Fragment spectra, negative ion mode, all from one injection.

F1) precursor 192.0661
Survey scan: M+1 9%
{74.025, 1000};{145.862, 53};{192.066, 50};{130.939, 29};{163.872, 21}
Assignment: Best ion formula, uncertain: C10H10NO3-. Estimated probability 0.81. It comes off at 219 s. Collision energy 30.
Peak assignments: 74.025 = C2H4NO2- | 192.066 = C10H10NO3- (precursor)
Structure candidates for C10H11NO3 [M-H]-, most likely first: Phenylacetylglycine, O=C(O)CNC(=O)Cc1ccccc1 (14%) | none of these (86%)

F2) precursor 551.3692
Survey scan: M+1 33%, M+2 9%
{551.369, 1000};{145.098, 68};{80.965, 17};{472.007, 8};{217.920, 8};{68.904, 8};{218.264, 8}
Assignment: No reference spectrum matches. Candidate ion formulas, none certain: C30H51N2O7- (35% of fragment height). It comes off at 220 s. Collision energy 30.

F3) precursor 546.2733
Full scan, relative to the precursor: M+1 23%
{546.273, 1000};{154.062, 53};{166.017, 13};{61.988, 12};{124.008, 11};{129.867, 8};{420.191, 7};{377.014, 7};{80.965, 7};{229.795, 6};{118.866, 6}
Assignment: Best ion formula, uncertain: C26H44NO9S-. Another ion of the same compound would help confirm this. It comes off at 220 s. Collision energy 30.

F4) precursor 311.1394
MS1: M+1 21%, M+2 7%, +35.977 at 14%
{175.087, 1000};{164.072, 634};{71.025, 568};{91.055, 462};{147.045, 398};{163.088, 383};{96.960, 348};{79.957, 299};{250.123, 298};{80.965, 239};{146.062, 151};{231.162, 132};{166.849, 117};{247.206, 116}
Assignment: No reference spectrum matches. Candidate ion formulas, none certain: C18H19N2O3- (54% of fragment height). If right, neutral C18H20N2O3, [M-H]-. Assuming C18H19N2O3-: fragments: 250.123 C17H16NO-, 175.087 C10H11N2O-, 164.072 C9H10NO2-, 163.088 C9H11N2O-, 147.045 C9H7O2-, 91.055 C7H7-, 71.025 C2H3N2O-. It comes off at 221 s. Collision energy 30.

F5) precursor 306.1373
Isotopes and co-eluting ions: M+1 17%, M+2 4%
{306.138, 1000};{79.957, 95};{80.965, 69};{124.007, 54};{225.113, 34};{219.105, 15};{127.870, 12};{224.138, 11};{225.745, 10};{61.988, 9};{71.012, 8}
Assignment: C13H24NO5S-; most likely C13H25NO5S as [M-H]-. No structure assigned. Likely class: Fatty Acyls. Estimated probability 0.85. It comes off at 223 s. Collision energy 30.
Peak assignments: 80.965 = HO3S- | 124.007 = C2H6NO3S- | 219.105 = C10H19O3S- | 225.113 = C12H17O4- | 306.138 = C13H24NO5S- (precursor)
Structure candidates for C13H25NO5S [M-H]-, most likely first: CC(=O)CCCCCCCCC(=O)NCCS(=O)(=O)O (in silico) (11%) | none of these (89%)

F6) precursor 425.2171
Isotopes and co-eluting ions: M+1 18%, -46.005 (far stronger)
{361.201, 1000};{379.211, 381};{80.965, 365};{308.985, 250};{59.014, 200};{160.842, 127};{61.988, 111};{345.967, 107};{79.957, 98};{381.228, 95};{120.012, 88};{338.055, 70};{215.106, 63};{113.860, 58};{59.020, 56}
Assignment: Best ion formula, uncertain: C22H33O8-. Estimated probability 0.83. It comes off at 225 s. Collision energy 30.
Peak assignments: 59.014 = C2H3O2- | 215.106 = C14H15O2- | 361.201 = C21H29O5- | 379.211 = C21H31O6- | 381.228 = C21H33O6-

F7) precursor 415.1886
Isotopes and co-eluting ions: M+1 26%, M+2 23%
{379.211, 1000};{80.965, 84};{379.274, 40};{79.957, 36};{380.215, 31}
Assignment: Best ion formula, uncertain: C21H32ClO6-. Another ion of the same compound would help confirm this. Estimated probability 0.90. It comes off at 225 s. Collision energy 30.
Peak assignments: 379.211 = C21H31O6-

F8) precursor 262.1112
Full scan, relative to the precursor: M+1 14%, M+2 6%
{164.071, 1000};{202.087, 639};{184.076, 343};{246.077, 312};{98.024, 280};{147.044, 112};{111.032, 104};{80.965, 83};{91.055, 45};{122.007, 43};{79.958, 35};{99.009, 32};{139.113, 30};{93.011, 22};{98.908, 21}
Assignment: Ion formula C11H20NO4S-; adduct and structure open. A better scan would help confirm this. Estimated probability 0.98. It comes off at 226 s. Collision energy 30.
Peak assignments: 80.965 = HO3S- | 91.055 = C7H7- | 98.024 = C4H4NO2- | 111.032 = C5H5NO2-• | 122.007 = C6H4NS- | 147.044 = C9H7O2- | 164.071 = C9H10NO2-

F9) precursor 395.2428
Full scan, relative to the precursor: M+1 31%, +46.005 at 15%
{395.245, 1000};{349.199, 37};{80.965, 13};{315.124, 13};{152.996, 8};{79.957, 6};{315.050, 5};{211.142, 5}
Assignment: Best ion formula, uncertain: C22H35O6-. It comes off at 226 s. Collision energy 30.

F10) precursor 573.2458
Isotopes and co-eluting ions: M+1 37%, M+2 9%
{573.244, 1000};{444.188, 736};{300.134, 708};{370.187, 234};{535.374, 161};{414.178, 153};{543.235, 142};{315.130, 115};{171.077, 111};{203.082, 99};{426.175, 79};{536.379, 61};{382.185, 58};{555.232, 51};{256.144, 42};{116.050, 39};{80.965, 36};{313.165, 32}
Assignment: Best ion formula, uncertain: C30H33N6O6-. Estimated probability 0.59. It comes off at 233 s. Collision energy 30.
Peak assignments: 116.050 = C8H6N- | 171.077 = C7H11N2O3- | 203.082 = C11H11N2O2- | 256.144 = C15H18N3O- | 300.134 = C16H18N3O3- | 313.165 = C16H25O6- | 315.130 = C12H19N4O6- | 370.187 = C19H24N5O3- | 414.178 = C20H24N5O5- | 444.188 = C21H26N5O6- | 543.235 = C29H31N6O5- | 573.244 = C30H33N6O6- (precursor)

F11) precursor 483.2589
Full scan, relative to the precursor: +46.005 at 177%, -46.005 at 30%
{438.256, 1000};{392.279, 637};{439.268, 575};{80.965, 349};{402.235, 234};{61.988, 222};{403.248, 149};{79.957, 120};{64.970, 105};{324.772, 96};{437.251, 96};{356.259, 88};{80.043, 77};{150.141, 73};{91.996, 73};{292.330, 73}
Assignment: Ion formula C25H39O9-; adduct and structure open. A better scan would help confirm this. Much of the strong signal is not assigned to this ion. It comes off at 236 s. Collision energy 30.

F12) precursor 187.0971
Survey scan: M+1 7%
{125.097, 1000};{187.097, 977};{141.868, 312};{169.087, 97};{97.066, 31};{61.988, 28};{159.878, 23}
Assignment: C9H15O4-; most likely C9H16O4 as [M-H]-. No structure assigned. Estimated probability 0.90. It comes off at 238 s. Collision energy 30.
Peak assignments: 125.097 = C8H13O- | 169.087 = C9H13O3- | 187.097 = C9H15O4- (precursor)
Structure candidates for C9H16O4 [M-H]-, most likely first: Azelaic acid, O=C(O)CCCCCCCC(=O)O (30%) | none of these (70%)

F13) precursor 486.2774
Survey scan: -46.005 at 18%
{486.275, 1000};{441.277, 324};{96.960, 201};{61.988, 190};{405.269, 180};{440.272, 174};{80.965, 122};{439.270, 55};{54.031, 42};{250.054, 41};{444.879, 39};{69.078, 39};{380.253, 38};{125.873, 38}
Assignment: Ion formula C25H41O9-; adduct and structure open. What was isolated is the M+1 isotope of that ion. It comes off at 242 s. Collision energy 30.

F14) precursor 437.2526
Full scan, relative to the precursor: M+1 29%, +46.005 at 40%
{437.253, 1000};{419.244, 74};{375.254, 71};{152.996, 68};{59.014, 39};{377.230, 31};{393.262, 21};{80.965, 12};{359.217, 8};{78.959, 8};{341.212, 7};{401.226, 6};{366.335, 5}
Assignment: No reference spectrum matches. No formula scored well. Mass differences fit CO2 to 393.262. It comes off at 242 s. Collision energy 30.

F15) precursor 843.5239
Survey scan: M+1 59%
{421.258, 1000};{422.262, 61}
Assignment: Best ion formula, uncertain: C48H75O12-. Likely class: Carboxylic acids and derivatives. Estimated probability 0.89. It comes off at 246 s. Collision energy 30.
Peak assignments: 421.258 = C24H37O6-

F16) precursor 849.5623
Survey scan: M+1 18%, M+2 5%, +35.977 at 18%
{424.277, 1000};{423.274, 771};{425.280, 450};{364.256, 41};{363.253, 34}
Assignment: Best ion formula, uncertain: C48H79O12-. What was isolated is the M+2 isotope of that ion. Estimated probability 0.69. It comes off at 249 s. Collision energy 30.

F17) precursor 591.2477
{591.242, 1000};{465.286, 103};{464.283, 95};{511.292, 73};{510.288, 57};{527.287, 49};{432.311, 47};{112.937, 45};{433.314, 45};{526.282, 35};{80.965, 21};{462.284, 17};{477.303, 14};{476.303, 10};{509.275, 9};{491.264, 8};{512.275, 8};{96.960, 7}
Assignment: C27H44NO9S2-; most likely C27H45NO9S2 as [M-H]-. No structure assigned. Likely class: Steroids and steroid derivatives. What was isolated is the M+1 isotope of that ion. Estimated probability 0.85. It comes off at 251 s. Collision energy 30.

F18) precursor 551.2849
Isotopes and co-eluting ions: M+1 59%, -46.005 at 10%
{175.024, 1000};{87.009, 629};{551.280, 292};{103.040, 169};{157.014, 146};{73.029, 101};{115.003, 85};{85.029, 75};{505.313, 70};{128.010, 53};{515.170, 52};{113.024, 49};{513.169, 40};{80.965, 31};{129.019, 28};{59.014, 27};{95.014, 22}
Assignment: Best ion formula, uncertain: C29H43O10-. Estimated probability 0.58. It comes off at 251 s. Collision energy 30.
Peak assignments: 73.029 = C3H5O2- | 85.029 = C4H5O2- | 87.009 = C3H3O3- | 103.040 = C4H7O3- | 113.024 = C5H5O3- | 115.003 = C4H3O4- | 157.014 = C6H5O5- | 175.024 = C6H7O6- | 551.280 = C29H43O10- (precursor)

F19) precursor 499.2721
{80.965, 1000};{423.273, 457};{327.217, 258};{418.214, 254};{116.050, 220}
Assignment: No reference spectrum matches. Candidate ion formulas, none certain: C26H43O7S- (69% of fragment height). The spectrum may be mixed. It comes off at 254 s. Collision energy 30.

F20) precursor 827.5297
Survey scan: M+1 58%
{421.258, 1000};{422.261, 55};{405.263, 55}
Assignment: Best ion formula, uncertain: C48H75O11-. Estimated probability 0.71. It comes off at 260 s. Collision energy 30.
Peak assignments: 405.263 = C24H37O5- | 421.258 = C24H37O6-

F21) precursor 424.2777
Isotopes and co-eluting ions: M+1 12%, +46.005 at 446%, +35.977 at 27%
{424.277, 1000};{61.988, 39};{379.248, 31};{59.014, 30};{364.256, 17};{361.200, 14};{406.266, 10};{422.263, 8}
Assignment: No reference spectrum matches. No formula scored well. Mass differences fit C2H4O2 to 364.256. It comes off at 262 s. Collision energy 30.

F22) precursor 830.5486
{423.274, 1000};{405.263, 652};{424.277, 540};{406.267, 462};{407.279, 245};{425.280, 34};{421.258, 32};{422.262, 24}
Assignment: Best ion formula, uncertain: C48H77O11-. Likely class: Steroids and steroid derivatives. What was isolated is the M+1 isotope of that ion. Estimated probability 0.70. It comes off at 269 s. Collision energy 30.

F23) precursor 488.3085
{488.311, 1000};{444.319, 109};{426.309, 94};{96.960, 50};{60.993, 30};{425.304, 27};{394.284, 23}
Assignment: Best ion formula, uncertain: C29H43O6-. What was isolated is the M+1 isotope of that ion. The spectrum may be mixed. It comes off at 275 s. Collision energy 30.

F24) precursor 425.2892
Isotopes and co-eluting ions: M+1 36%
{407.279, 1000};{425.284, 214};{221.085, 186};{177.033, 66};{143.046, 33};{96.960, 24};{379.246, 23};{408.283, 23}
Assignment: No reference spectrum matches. Candidate ion formulas, none certain: C24H41O6- (38% of fragment height). If right, neutral C24H42O6, [M-H]-. Mass differences fit H2O to 407.279. It comes off at 277 s. Collision energy 30.

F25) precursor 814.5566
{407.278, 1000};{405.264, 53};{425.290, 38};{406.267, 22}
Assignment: Likely multiply charged ion. Another ion of the same compound would help confirm this. Estimated probability 0.90. It comes off at 277 s. Collision energy 30.

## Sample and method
Organism or sample type: Mus musculus
MS platform: Thermo Orbitrap Exploris 120
Treatment: sodium fluoride (gavage)
Strain: C57BL/6J
Material: ileal contents
Extract: 80% methanol-water
Time: 8 weeks
Dose: 12 mg/kg
Data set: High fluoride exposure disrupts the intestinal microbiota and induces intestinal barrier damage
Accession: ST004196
